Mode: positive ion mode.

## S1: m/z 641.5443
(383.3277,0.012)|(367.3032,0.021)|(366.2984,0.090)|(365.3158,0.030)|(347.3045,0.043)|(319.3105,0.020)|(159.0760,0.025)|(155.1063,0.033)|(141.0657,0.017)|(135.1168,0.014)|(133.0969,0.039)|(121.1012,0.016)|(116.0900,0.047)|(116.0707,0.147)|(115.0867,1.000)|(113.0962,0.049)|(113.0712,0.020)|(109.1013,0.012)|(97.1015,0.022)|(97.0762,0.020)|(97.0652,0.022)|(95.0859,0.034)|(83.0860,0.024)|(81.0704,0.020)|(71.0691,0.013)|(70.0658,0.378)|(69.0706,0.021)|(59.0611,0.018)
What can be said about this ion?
By mass alone: 116.0707 C5H10NO2+, 115.0867 C5H11N2O+, 70.0658 C4H8N+. Often a marker: 70.0658 (proline immonium); isomers are possible. tR 1222 s.

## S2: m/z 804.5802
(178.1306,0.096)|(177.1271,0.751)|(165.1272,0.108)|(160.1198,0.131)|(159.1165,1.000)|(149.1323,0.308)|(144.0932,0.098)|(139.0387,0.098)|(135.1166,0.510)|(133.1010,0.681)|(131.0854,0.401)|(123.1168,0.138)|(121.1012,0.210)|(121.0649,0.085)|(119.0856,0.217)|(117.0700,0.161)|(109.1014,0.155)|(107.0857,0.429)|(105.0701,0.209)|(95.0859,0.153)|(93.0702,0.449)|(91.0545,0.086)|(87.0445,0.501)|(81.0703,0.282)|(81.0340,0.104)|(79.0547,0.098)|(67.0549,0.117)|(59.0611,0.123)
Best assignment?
By mass alone: 149.1323 C11H17+, 135.1166 C10H15+, 133.1010 C10H13+, 131.0854 C10H11+, 123.1168 C9H15+, 121.1012 C9H13+, 121.0649 C8H9O+, 119.0856 C9H11+, 117.0700 C9H9+, 109.1014 C8H13+, 107.0857 C8H11+, 105.0701 C8H9+, 95.0859 C7H11+, 93.0702 C7H9+, 91.0545 C7H7+, 87.0445 C4H7O2+, 81.0703 C6H9+, 81.0340 C5H5O+, 79.0547 C6H7+, 67.0549 C5H7+, 59.0611 C2H7N2+. tR 1230 s.

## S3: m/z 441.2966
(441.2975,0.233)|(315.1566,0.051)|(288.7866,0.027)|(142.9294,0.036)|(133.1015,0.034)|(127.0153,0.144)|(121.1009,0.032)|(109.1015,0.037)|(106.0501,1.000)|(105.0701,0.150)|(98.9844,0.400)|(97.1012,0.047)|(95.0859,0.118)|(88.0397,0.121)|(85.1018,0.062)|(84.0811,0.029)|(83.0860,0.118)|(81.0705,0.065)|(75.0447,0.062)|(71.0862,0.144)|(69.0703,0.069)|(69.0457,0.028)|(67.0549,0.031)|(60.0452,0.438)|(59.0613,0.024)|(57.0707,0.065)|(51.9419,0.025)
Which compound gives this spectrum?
By mass alone: 106.0501 C3H8NO3+, 105.0701 C8H9+, 95.0859 C7H11+, 88.0397 C3H6NO2+, 85.1018 C6H13+, 83.0860 C6H11+, 81.0705 C6H9+, 75.0447 C3H7O2+, 71.0862 C5H11+, 69.0703 C5H9+, 60.0452 C2H6NO+. tR 1231 s.

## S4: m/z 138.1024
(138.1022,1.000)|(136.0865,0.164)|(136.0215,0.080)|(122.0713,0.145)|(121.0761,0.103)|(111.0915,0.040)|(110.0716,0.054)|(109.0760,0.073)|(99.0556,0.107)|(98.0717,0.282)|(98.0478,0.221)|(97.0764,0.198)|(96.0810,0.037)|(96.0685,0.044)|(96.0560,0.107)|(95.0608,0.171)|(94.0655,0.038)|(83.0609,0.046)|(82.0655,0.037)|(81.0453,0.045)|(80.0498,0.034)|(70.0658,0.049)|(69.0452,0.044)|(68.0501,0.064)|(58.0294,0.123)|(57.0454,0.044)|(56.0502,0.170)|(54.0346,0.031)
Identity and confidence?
By mass alone: 122.0713 C6H8N3+, 121.0761 C7H9N2+, 111.0915 C6H11N2+, 110.0716 C5H8N3+, 109.0760 C6H9N2+, 98.0717 C4H8N3+, 97.0764 C5H9N2+, 96.0810 C6H10N+, 96.0560 C4H6N3+, 95.0608 C5H7N2+, 94.0655 C6H8N+, 83.0609 C4H7N2+, 82.0655 C5H8N+, 81.0453 C4H5N2+, 80.0498 C5H6N+, 70.0658 C4H8N+, 69.0452 C3H5N2+, 68.0501 C4H6N+, 57.0454 C2H5N2+, 56.0502 C3H6N+, 54.0346 C3H4N+. Often a marker: 110.0716 (histidine immonium), 70.0658 (proline immonium); isomers are possible. tR 1243 s.

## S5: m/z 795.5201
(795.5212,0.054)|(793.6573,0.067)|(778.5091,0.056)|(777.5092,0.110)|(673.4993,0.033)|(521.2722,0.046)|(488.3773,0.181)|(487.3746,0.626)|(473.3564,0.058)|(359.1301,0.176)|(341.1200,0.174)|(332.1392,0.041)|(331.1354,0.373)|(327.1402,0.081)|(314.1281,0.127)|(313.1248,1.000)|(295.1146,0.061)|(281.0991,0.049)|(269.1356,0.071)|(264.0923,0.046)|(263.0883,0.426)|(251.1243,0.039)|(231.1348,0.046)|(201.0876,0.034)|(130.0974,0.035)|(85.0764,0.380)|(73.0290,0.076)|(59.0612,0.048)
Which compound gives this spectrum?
By mass alone: 85.0764 C4H9N2+, 73.0290 C3H5O2+. tR 1246 s.

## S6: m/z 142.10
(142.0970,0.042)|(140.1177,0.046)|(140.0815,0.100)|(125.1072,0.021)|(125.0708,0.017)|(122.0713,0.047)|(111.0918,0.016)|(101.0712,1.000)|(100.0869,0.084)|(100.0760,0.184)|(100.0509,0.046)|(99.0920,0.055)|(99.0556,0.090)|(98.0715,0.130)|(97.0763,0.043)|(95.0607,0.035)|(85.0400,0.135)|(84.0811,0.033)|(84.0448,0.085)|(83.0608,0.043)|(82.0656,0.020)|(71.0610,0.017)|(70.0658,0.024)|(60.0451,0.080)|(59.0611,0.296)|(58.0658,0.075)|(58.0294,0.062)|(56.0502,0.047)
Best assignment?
By mass alone: 60.0451 C2H6NO+, 59.0611 C2H7N2+, 58.0658 C3H8N+, 58.0294 C2H4NO+. tR 1250 s.

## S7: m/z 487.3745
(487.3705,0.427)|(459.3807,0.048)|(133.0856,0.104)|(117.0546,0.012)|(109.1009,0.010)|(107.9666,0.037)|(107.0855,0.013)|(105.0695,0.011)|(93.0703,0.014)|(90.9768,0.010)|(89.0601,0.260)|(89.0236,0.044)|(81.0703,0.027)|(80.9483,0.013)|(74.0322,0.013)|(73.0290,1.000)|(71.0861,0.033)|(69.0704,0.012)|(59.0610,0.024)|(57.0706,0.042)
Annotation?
By mass alone: 89.0601 C4H9O2+, 73.0290 C3H5O2+. Often a marker: 89.0601 (polyethylene glycol unit); isomers are possible. tR 1251 s.

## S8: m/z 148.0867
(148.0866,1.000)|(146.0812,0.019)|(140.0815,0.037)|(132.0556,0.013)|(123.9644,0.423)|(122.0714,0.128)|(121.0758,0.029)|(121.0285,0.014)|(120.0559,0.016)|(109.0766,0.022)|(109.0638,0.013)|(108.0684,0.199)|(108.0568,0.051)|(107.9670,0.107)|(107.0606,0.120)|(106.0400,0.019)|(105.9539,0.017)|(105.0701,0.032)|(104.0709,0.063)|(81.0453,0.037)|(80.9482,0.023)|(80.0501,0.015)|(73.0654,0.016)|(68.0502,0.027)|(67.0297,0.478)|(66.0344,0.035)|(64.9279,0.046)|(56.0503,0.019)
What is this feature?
By mass alone: 122.0714 C6H8N3+, 121.0758 C7H9N2+, 107.0606 C6H7N2+, 105.0701 C8H9+, 81.0453 C4H5N2+, 68.0502 C4H6N+, 67.0297 C3H3N2+, 66.0344 C4H4N+. tR 1259 s.

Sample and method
Organism: Nostoc punctiforme
MS platform: Q Exactive
Study design: Nostoc punctiforme wild type and a pks2 knockout mutant were grown on nitrogen-replete (BG11) and nitrogen-free (BG110) agar. Colonies and surrounding agar were extracted to compare metabolite profiles between mutant and wild type.
Preparation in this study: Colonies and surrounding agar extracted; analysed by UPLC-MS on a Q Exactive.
Sample metadata: medium: BG110 agar (no nitrogen); genotype: wild type; extract: colony and surrounding agar; strain: ATCC 29133 (PCC 73102)
Title: Nostoc punctiforme ATCC 29133
MassIVE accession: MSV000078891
